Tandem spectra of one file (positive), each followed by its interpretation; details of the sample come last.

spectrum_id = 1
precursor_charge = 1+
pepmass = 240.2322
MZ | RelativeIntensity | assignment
79.0549 | 0.07 | C6H7+ loss of C9H23NO
81.0705 | 0.79 | C6H9+ loss of C9H21NO
84.0813 | 0.10 | 
85.0291 | 0.06 | 
93.0704 | 0.18 | C7H9+ loss of C8H21NO
95.0861 | 0.60 | C7H11+ loss of C8H19NO
97.0653 | 0.06 | C6H9O+ loss of C9H21N
98.0969 | 0.18 | 
100.0762 | 0.11 | 
107.0860 | 0.22 | C8H11+ loss of C7H19NO
109.1015 | 0.33 | C8H13+ loss of C7H17NO
111.1172 | 0.05 | C8H15+ loss of C7H15NO
119.0858 | 0.06 | C9H11+ loss of C6H19NO
121.1014 | 0.25 | 
123.0807 | 0.07 | C8H11O+ loss of C7H19N
123.1172 | 0.11 | C9H15+ loss of C6H15NO
124.1124 | 0.26 | 
135.1169 | 0.18 | 
137.1326 | 0.30 | C10H17+ loss of C5H13NO
138.0996 | 0.05 | 
149.1326 | 0.37 | 
150.1275 | 0.05 | 
152.1433 | 0.09 | C10H18N+ loss of C5H12O
176.1432 | 0.18 | 
178.1591 | 0.14 | C12H20N+ loss of C3H10O
194.1541 | 0.79 | 
196.1697 | 0.40 | C12H22NO+ loss of C3H8
204.1383 | 0.15 | 
204.1748 | 0.06 | 
205.1222 | 0.11 | 
205.1954 | 0.10 | C15H25+ loss of H2O + NH3
212.1646 | 0.37 | 
222.1211 | 0.09 | 
222.1489 | 1.00 | 
223.1329 | 0.15 | 
240.2311 | 0.07 | C15H30NO+ (precursor)
//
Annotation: Ion formula C15H30NO+; adduct and structure open. Confidence 0.99. Retention 6.2 min.

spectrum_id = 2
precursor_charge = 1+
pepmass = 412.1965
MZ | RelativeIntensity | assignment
107.0860 | 0.11 | C8H11+
161.0956 | 0.11 | 
215.1069 | 0.12 | C14H15O2+ loss of C6H15NO6
225.1275 | 0.11 | C16H17O+ loss of C4H13NO7
229.1229 | 0.17 | C15H17O2+ loss of C5H13NO6
243.1377 | 0.20 | 
253.1231 | 0.12 | C17H17O2+ loss of C3H13NO6
255.1384 | 0.10 | C17H19O2+ loss of C3H11NO6
257.1177 | 0.13 | 
257.1527 | 0.16 | 
269.1541 | 0.10 | C18H21O2+ loss of C2H9NO6
271.1331 | 0.26 | C17H19O3+ loss of C3H11NO5
275.1284 | 0.11 | C16H19O4+ loss of C4H11NO4
285.1486 | 0.23 | C18H21O3+ loss of C2H9NO5
287.1643 | 0.14 | C18H23O3+ loss of C2H7NO5
289.1435 | 0.18 | C17H21O4+ loss of C3H9NO4
299.1281 | 0.24 | C18H19O4+ loss of C2H11NO4
303.1229 | 0.12 | C17H19O5+ loss of C3H11NO3
303.1594 | 0.22 | C18H23O4+ loss of C2H7NO4
313.1434 | 0.27 | 
313.1799 | 0.10 | 
317.1385 | 0.33 | C18H21O5+ loss of C2H9NO3
331.1541 | 0.57 | C19H23O5+ loss of CH7NO3
331.1910 | 0.13 | 
335.1490 | 0.26 | C18H23O6+ loss of C2H7NO2
341.1384 | 0.16 | C20H21O5+ loss of H9NO3
345.1331 | 0.21 | 
349.1277 | 0.11 | 
349.1647 | 0.49 | C19H25O6+ loss of CH5NO2
359.1488 | 0.47 | 
359.1865 | 0.18 | 
363.1432 | 0.24 | 
377.1587 | 1.00 | 
377.1975 | 0.18 | 
395.1703 | 0.66 | C20H27O8+ loss of NH3
412.1988 | 0.11 | C20H30NO8+ (precursor)
//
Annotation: C20H30NO8+; most likely C20H26O8 as [M+NH4]+. No structure assigned. Confidence 0.97. Retention 6.4 min.

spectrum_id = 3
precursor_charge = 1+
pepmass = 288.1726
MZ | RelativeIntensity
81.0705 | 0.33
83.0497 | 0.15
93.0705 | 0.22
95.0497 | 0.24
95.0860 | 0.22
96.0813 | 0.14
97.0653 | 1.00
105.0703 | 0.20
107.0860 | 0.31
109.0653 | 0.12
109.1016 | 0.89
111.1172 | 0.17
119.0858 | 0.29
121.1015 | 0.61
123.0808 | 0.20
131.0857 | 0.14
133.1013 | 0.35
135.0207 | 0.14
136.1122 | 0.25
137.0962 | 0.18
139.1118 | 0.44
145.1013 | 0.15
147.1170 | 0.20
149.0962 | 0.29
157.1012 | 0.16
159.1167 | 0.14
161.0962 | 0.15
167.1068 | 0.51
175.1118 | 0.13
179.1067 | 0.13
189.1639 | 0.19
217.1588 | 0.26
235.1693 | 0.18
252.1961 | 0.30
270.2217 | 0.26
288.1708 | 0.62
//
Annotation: Losses from the precursor: HCl to 252.1961. Small ions: 157.1012 C12H13+, 147.1170 C11H15+, 136.1122 C9H14N+, 131.0857 C10H11+, 123.0808 C8H11O+, 119.0858 C9H11+, 111.1172 C8H15+, 109.1016 C8H13+, 109.0653 C7H9O+, 107.0860 C8H11+, 105.0703 C8H9+, 97.0653 C6H9O+, 96.0813 C6H10N+, 95.0860 C7H11+, 95.0497 C6H7O+, 93.0705 C7H9+, 83.0497 C5H7O+, 81.0705 C6H9+. Candidate ion formulas, none certain: C14H27NO3P+ 0.23. Retention 6.3 min.

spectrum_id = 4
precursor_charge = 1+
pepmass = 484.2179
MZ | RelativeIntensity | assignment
93.0707 | 0.16 | C7H9+
95.0497 | 0.18 | C6H7O+
95.0862 | 0.19 | C7H11+
107.0858 | 0.25 | C8H11+
109.0650 | 0.19 | C7H9O+
119.0857 | 0.17 | C9H11+
121.0649 | 0.16 | C8H9O+
121.1014 | 0.20 | 
123.0807 | 0.19 | C8H11O+
145.1013 | 0.17 | 
159.0803 | 0.16 | C11H11O+
177.0909 | 0.16 | C11H13O2+
187.1116 | 0.18 | C13H15O+
283.1340 | 0.18 | 
297.1511 | 0.19 | 
301.1455 | 0.17 | C18H21O4+ loss of C5H13NO6
325.1449 | 0.29 | C20H21O4+ loss of C3H13NO6
329.1398 | 0.17 | 
339.1614 | 0.19 | C21H23O4+ loss of C2H11NO6
343.1563 | 0.25 | C20H23O5+ loss of C3H11NO5
357.1714 | 0.23 | C21H25O5+ loss of C2H9NO5
367.1511 | 0.18 | 
371.1505 | 0.30 | C21H23O6+ loss of C2H11NO4
375.1426 | 0.18 | 
385.1619 | 0.34 | 
389.1606 | 0.27 | C21H25O7+ loss of C2H9NO3
399.1401 | 0.17 | 
403.1760 | 0.57 | C22H27O7+ loss of CH7NO3
413.2041 | 0.23 | 
417.1578 | 0.24 | 
421.1897 | 0.31 | 
431.1654 | 0.46 | 
431.2148 | 0.22 | 
435.1721 | 0.19 | 
449.1800 | 1.00 | 
467.1975 | 0.35 | 
//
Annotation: C23H34NO10+; most likely C23H30O10 as [M+NH4]+. No structure assigned. Confidence 0.88. Retention 6.2 min.

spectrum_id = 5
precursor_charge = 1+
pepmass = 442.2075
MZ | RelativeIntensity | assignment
95.0497 | 0.19 | C6H7O+
107.0860 | 0.21 | C8H11+
119.0857 | 0.18 | C9H11+
135.0804 | 0.20 | C9H11O+
157.1016 | 0.18 | C12H13+
187.1116 | 0.22 | C13H15O+
217.1220 | 0.18 | 
227.1074 | 0.19 | C15H15O2+
241.1229 | 0.21 | C16H17O2+
255.1384 | 0.20 | 
259.1339 | 0.21 | C16H19O3+ loss of C5H13NO6
283.1334 | 0.27 | C18H19O3+ loss of C3H13NO6
287.1284 | 0.24 | 
301.1440 | 0.30 | C18H21O4+ loss of C3H11NO5
315.1229 | 0.18 | C18H19O5+ loss of C3H13NO4
315.1592 | 0.23 | C19H23O4+ loss of C2H9NO5
319.1547 | 0.26 | C18H23O5+ loss of C3H9NO4
329.1385 | 0.37 | C19H21O5+ loss of C2H11NO4
329.1757 | 0.21 | C20H25O4+ loss of CH7NO5
333.1681 | 0.19 | 
343.1538 | 0.34 | 
343.1915 | 0.32 | 
347.1493 | 0.44 | C19H23O6+ loss of C2H9NO3
361.1645 | 0.61 | 
361.2023 | 0.22 | 
365.1606 | 0.31 | C19H25O7+ loss of C2H7NO2
371.1467 | 0.21 | 
371.1872 | 0.26 | 
375.1432 | 0.31 | 
379.1757 | 0.55 | C20H27O7+ loss of CH5NO2
389.1552 | 0.62 | 
389.1978 | 0.27 | 
393.1554 | 0.27 | C20H25O8+ loss of CH7NO
407.1686 | 1.00 | 
407.2102 | 0.26 | 
425.1826 | 0.39 | C21H29O9+ loss of NH3
//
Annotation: C21H32NO9+; most likely C21H28O9 as [M+NH4]+. No structure assigned. Confidence 0.97. Retention 6.5 min.

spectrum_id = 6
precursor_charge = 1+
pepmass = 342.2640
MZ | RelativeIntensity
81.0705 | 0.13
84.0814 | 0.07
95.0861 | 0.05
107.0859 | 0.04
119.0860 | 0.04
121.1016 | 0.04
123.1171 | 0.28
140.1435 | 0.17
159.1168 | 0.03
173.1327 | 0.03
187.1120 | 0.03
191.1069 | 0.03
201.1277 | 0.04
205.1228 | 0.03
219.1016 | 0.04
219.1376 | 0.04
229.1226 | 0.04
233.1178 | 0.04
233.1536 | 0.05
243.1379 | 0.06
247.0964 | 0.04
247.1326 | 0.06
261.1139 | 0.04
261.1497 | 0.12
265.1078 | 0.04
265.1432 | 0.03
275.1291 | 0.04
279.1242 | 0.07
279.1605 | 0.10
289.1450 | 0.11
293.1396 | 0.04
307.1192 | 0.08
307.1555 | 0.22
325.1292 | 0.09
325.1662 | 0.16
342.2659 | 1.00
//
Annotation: Tentative composition C19H36NO4+. Retention 6.3 min.

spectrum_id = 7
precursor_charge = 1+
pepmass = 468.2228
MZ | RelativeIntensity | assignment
81.0705 | 0.24 | C6H9+
83.0498 | 0.29 | C5H7O+
107.0859 | 0.33 | C8H11+
109.0651 | 0.29 | C7H9O+
119.0858 | 0.32 | C9H11+
135.0801 | 0.25 | C9H11O+
165.0915 | 0.25 | C10H13O2+
173.0961 | 0.25 | C12H13O+
225.1281 | 0.24 | C16H17O+
267.1383 | 0.27 | 
281.1542 | 0.24 | 
309.1493 | 0.28 | C20H21O3+ loss of C3H13NO6
313.1445 | 0.24 | 
323.1641 | 0.25 | 
327.1592 | 0.31 | C20H23O4+ loss of C3H11NO5
341.1378 | 0.31 | 
341.1755 | 0.39 | C21H25O4+ loss of C2H9NO5
345.1700 | 0.26 | C20H25O5+ loss of C3H9NO4
351.1607 | 0.24 | C22H23O4+ loss of CH11NO5
355.1542 | 0.32 | C21H23O5+ loss of C2H11NO4
359.1494 | 0.24 | C20H23O6+ loss of C3H11NO3
369.1698 | 0.58 | C22H25O5+ loss of CH9NO4
373.1211 | 0.24 | 
373.1674 | 0.40 | 
387.1415 | 0.26 | 
387.1818 | 0.82 | C22H27O6+ loss of CH7NO3
391.1775 | 0.34 | C21H27O7+ loss of C2H7NO2
397.1610 | 0.36 | 
401.1616 | 0.24 | C22H25O7+ loss of CH9NO2
405.1520 | 0.29 | 
405.1965 | 0.60 | 
415.1750 | 0.76 | 
419.1776 | 0.25 | 
433.1415 | 0.31 | 
433.1898 | 1.00 | 
451.2050 | 0.68 | 
//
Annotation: C23H34NO9+; most likely C23H30O9 as [M+NH4]+. No structure assigned. Confidence 0.94. Retention 6.4 min.

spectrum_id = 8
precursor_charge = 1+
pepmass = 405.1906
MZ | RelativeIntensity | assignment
81.0705 | 0.21 | C6H9+
93.0705 | 0.23 | C7H9+
95.0495 | 0.21 | C6H7O+
95.0861 | 0.23 | C7H11+
105.0705 | 0.23 | C8H9+
107.0860 | 0.24 | C8H11+
109.0654 | 0.22 | C7H9O+
119.0859 | 0.34 | C9H11+
123.0806 | 0.21 | C8H11O+
135.0805 | 0.22 | C9H11O+
157.1011 | 0.26 | C12H13+
159.1163 | 0.24 | 
171.1168 | 0.20 | C13H15+
175.1113 | 0.21 | 
183.1168 | 0.21 | C14H15+
197.1327 | 0.21 | C15H17+
199.1120 | 0.21 | C14H15O+
225.1285 | 0.24 | C16H17O+ loss of C6H12O6
229.1229 | 0.22 | C15H17O2+ loss of C7H12O5
239.1436 | 0.21 | C17H19O+ loss of C5H10O6
241.1229 | 0.20 | C16H17O2+ loss of C6H12O5
253.1228 | 0.22 | C17H17O2+ loss of C5H12O5
267.1383 | 0.25 | C18H19O2+ loss of C4H10O5
281.1536 | 0.29 | C19H21O2+ loss of C3H8O5
295.1331 | 0.27 | C19H19O3+ loss of C3H10O4
295.1694 | 0.24 | C20H23O2+ loss of C2H6O5
313.1442 | 0.25 | C19H21O4+ loss of C3H8O3
323.1646 | 0.27 | C21H23O3+ loss of CH6O4
327.1600 | 0.28 | C20H23O4+ loss of C2H6O3
341.1373 | 0.27 | 
341.1753 | 0.53 | C21H25O4+ loss of CH2O2 + H2O
359.1862 | 0.36 | C21H27O5+ loss of CH2O2
369.1703 | 0.33 | C22H25O5+ loss of 2 H2O
387.1343 | 0.37 | 
387.1843 | 0.67 | 
405.1923 | 1.00 | C22H29O7+ (precursor)
//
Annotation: C22H29O7+; most likely C22H28O7 as [M+H]+. No structure assigned. Confidence 0.83. Retention 6.5 min.

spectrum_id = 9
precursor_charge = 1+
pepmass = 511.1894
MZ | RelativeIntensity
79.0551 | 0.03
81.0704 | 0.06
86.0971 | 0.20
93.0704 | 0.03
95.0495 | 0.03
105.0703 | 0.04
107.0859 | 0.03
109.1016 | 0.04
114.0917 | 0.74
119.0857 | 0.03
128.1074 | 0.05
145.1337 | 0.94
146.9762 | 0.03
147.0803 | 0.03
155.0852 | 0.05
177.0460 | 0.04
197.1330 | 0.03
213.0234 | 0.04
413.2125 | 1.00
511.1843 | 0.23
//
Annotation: Small ions: 145.1337 C7H17N2O+, 114.0917 C6H12NO+, 86.0971 C5H12N+, 81.0704 C6H9+. Retention 6.6 min.

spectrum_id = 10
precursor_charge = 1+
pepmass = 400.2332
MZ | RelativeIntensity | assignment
83.0498 | 0.03 | 
125.0599 | 0.13 | C7H9O2+
129.0550 | 0.03 | 
133.1013 | 0.04 | 
145.1014 | 0.04 | 
157.1012 | 0.10 | C12H13+
163.1118 | 0.24 | C11H15O+
173.1325 | 0.07 | C13H17+
181.1223 | 1.00 | C11H17O2+
203.1067 | 0.06 | C13H15O2+ loss of C7H19NO5
209.0807 | 0.04 | 
223.1487 | 0.04 | C17H19+ loss of C3H15NO7
245.1173 | 0.04 | 
259.1328 | 0.04 | 
265.1593 | 0.05 | C19H21O+ loss of CH13NO6
269.1535 | 0.07 | 
273.1481 | 0.03 | 
283.1689 | 0.13 | 
287.1276 | 0.05 | 
287.1638 | 0.04 | 
291.1225 | 0.03 | 
293.1536 | 0.04 | 
301.1431 | 0.05 | 
301.1797 | 0.07 | 
305.1380 | 0.05 | 
311.1638 | 0.09 | 
319.1538 | 0.08 | 
323.1487 | 0.03 | 
329.1741 | 0.14 | 
333.1329 | 0.04 | 
337.1641 | 0.06 | 
347.1480 | 0.07 | 
347.1855 | 0.12 | C20H27O5+ loss of 2 H2O + NH3
351.1434 | 0.04 | 
365.1589 | 0.12 | 
383.1713 | 0.06 | 
//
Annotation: Tentative composition C20H34NO7+. Another ion of the same compound would help confirm this. Confidence 0.79. Retention 6.5 min.

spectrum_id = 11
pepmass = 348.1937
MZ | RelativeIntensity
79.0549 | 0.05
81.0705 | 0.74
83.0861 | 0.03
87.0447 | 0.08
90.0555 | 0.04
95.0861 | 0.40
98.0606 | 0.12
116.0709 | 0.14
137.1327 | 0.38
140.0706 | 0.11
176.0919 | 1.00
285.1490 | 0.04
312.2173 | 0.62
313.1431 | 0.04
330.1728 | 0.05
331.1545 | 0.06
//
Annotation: Losses from the precursor: HCl to 312.2173. Small ions: 137.1327 C10H17+, 116.0709 C5H10NO2+, 98.0606 C5H8NO+, 95.0861 C7H11+, 87.0447 C4H7O2+, 81.0705 C6H9+. Retention 6.4 min.

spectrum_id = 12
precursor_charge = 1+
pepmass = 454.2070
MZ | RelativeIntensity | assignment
109.0652 | 0.18 | C7H9O+
123.0808 | 0.15 | C8H11O+
133.1011 | 0.24 | 
145.1015 | 0.17 | 
157.1010 | 0.17 | C12H13+
186.1132 | 0.16 | C9H16NO3+
241.1232 | 0.17 | C16H17O2+
267.1379 | 0.18 | 
271.1337 | 0.16 | C17H19O3+ loss of C5H13NO6
285.1121 | 0.16 | 
285.1493 | 0.21 | C18H21O3+ loss of C4H11NO6
295.1331 | 0.17 | C19H19O3+ loss of C3H13NO6
299.1279 | 0.17 | 
299.1644 | 0.16 | C19H23O3+ loss of C3H9NO6
309.1488 | 0.18 | C20H21O3+ loss of C2H11NO6
313.1436 | 0.32 | C19H21O4+ loss of C3H11NO5
327.1587 | 0.25 | 
331.1546 | 0.23 | C19H23O5+ loss of C3H9NO4
341.1385 | 0.32 | C20H21O5+ loss of C2H11NO4
345.1700 | 0.23 | C20H25O5+ loss of C2H7NO4
355.1532 | 0.28 | 
355.1909 | 0.22 | 
359.1484 | 0.40 | 
373.1644 | 0.59 | 
373.2030 | 0.21 | 
377.1596 | 0.28 | C20H25O7+ loss of C2H7NO2
383.1438 | 0.23 | 
383.1929 | 0.20 | 
387.1449 | 0.22 | C21H23O7+ loss of CH9NO2
391.1755 | 0.47 | C21H27O7+ loss of CH5NO2
401.1536 | 0.57 | 
401.1980 | 0.31 | 
405.1559 | 0.25 | C21H25O8+ loss of CH7NO
419.1667 | 1.00 | 
419.2078 | 0.22 | 
437.1801 | 0.46 | 
//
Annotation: C22H32NO9+; most likely C22H28O9 as [M+NH4]+. No structure assigned. Confidence 0.98. Retention 6.4 min.

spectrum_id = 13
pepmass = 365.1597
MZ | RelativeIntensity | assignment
107.0859 | 0.33 | C8H11+
119.0857 | 0.41 | C9H11+
135.0804 | 0.32 | C9H11O+
145.1013 | 0.36 | 
157.1013 | 0.37 | C12H13+
159.1168 | 0.39 | C12H15+
171.1169 | 0.41 | C13H15+ loss of C6H10O7
173.0963 | 0.34 | C12H13O+ loss of C7H12O6
185.1326 | 0.31 | C14H17+ loss of C5H8O7
187.1115 | 0.34 | C13H15O+ loss of C6H10O6
189.0911 | 0.30 | C12H13O2+ loss of C7H12O5
199.1118 | 0.43 | C14H15O+ loss of C5H10O6
213.1273 | 0.40 | C15H17O+ loss of C4H8O6
217.1220 | 0.40 | 
227.1070 | 0.42 | C15H15O2+ loss of C4H10O5
231.1376 | 0.32 | 
241.1223 | 0.55 | C16H17O2+ loss of C3H8O5
245.1166 | 0.33 | 
255.1389 | 0.37 | C17H19O2+ loss of C2H6O5
259.1331 | 0.49 | C16H19O3+ loss of C3H6O4
269.1174 | 0.33 | C17H17O3+ loss of C2H8O4
273.1490 | 0.40 | C17H21O3+ loss of C2H4O4
283.1332 | 0.36 | C18H19O3+ loss of CH6O4
283.1693 | 0.40 | 
287.1284 | 0.46 | C17H19O4+ loss of C2H6O3
287.1644 | 0.35 | C18H23O3+ loss of CH2O4
301.1435 | 0.77 | C18H21O4+ loss of CH2O2 + H2O
301.1797 | 0.52 | 
305.1386 | 0.39 | C17H21O5+ loss of C2H4O2
319.1539 | 0.60 | 
329.1380 | 0.50 | 
329.1754 | 0.59 | 
347.1488 | 0.82 | 
347.1863 | 0.64 | 
348.1505 | 0.40 | 
365.1592 | 1.00 | C19H25O7+ (precursor)
//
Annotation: C19H25O7+; most likely C19H24O7 as [M+H]+. No structure assigned. Confidence 0.89. Retention 6.5 min.

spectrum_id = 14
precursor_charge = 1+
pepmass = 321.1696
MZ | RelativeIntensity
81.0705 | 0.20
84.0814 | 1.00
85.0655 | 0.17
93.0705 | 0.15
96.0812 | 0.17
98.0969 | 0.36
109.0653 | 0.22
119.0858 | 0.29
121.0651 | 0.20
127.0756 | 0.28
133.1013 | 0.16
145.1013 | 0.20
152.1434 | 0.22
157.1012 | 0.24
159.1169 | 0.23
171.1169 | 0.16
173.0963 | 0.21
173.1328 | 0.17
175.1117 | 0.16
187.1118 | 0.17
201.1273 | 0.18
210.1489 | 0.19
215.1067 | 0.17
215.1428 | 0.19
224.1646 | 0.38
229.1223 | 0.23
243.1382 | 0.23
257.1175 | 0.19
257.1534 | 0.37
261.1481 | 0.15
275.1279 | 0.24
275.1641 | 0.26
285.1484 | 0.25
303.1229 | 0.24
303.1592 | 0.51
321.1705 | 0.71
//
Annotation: Losses from the precursor: H2O to 303.1592, 2 H2O to 285.1484, CH2O2 to 275.1641, CH2O2 + H2O to 257.1534. Small ions: 173.1328 C13H17+, 171.1169 C13H15+, 159.1169 C12H15+, 157.1012 C12H13+, 152.1434 C10H18N+, 127.0756 C7H11O2+, 121.0651 C8H9O+, 119.0858 C9H11+, 109.0653 C7H9O+, 98.0969 C6H12N+, 96.0812 C6H10N+, 93.0705 C7H9+, 85.0655 C5H9O+, 84.0814 C5H10N+, 81.0705 C6H9+. Retention 6.2 min.

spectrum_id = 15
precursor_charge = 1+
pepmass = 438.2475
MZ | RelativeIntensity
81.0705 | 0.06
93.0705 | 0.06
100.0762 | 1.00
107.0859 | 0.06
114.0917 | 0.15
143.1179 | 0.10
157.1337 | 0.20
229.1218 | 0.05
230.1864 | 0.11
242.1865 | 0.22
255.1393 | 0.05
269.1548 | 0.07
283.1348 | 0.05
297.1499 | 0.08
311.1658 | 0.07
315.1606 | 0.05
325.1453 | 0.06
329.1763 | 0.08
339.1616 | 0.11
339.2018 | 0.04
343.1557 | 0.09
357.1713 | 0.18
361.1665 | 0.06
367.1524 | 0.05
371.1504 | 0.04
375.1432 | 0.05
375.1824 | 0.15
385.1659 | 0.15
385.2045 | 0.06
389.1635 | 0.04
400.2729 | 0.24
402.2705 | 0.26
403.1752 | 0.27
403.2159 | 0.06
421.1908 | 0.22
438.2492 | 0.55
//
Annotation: Small ions: 114.0917 C6H12NO+, 107.0859 C8H11+, 100.0762 C5H10NO+, 93.0705 C7H9+, 81.0705 C6H9+. Retention 6.6 min.

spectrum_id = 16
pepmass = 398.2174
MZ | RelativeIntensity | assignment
171.1168 | 0.21 | C13H15+
203.1064 | 0.16 | 
215.1071 | 0.22 | C14H15O2+ loss of C6H17NO5
217.1222 | 0.18 | C14H17O2+ loss of C6H15NO5
229.1224 | 0.26 | 
243.1015 | 0.17 | 
243.1382 | 0.26 | 
257.1178 | 0.29 | 
257.1539 | 0.23 | C17H21O2+ loss of C3H11NO5
259.1337 | 0.17 | 
271.1335 | 0.30 | C17H19O3+ loss of C3H13NO4
271.1698 | 0.22 | C18H23O2+ loss of C2H9NO5
273.1490 | 0.18 | C17H21O3+ loss of C3H11NO4
275.1282 | 0.28 | 
285.1126 | 0.25 | C17H17O4+ loss of C3H15NO3
285.1487 | 0.21 | C18H21O3+ loss of C2H11NO4
289.1439 | 0.35 | C17H21O4+ loss of C3H11NO3
299.1281 | 0.25 | C18H19O4+ loss of C2H13NO3
299.1645 | 0.37 | C19H23O3+ loss of CH9NO4
303.1233 | 0.35 | C17H19O5+ loss of C3H13NO2
303.1593 | 0.25 | C18H23O4+ loss of C2H9NO3
317.1385 | 0.61 | C18H21O5+ loss of C2H11NO2
317.1752 | 0.53 | C19H25O4+ loss of CH7NO3
321.1334 | 0.28 | C17H21O6+ loss of C3H11NO
321.1703 | 0.21 | C18H25O5+ loss of C2H7NO2
327.1598 | 0.25 | C20H23O4+ loss of H9NO3
331.1177 | 0.25 | 
335.1493 | 0.64 | C18H23O6+ loss of C2H9NO
335.1860 | 0.25 | C19H27O5+ loss of CH5NO2
345.1328 | 0.39 | 
345.1704 | 0.70 | C20H25O5+ loss of 2 H2O + NH3
349.1283 | 0.29 | 
363.1435 | 1.00 | 
363.1815 | 0.81 | C20H27O6+ loss of H2O + NH3
381.1542 | 0.72 | 
381.1929 | 0.35 | C20H29O7+ loss of NH3
//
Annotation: C20H32NO7+; most likely C20H28O7 as [M+NH4]+. No structure assigned. Confidence 0.99. Retention 6.3 min.

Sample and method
Source given for the study: environmental samples
Mass spectrometer: Q Exactive
Preparation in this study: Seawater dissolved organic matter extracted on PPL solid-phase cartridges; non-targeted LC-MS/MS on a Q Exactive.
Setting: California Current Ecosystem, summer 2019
Extract: PPL solid-phase extraction
Material: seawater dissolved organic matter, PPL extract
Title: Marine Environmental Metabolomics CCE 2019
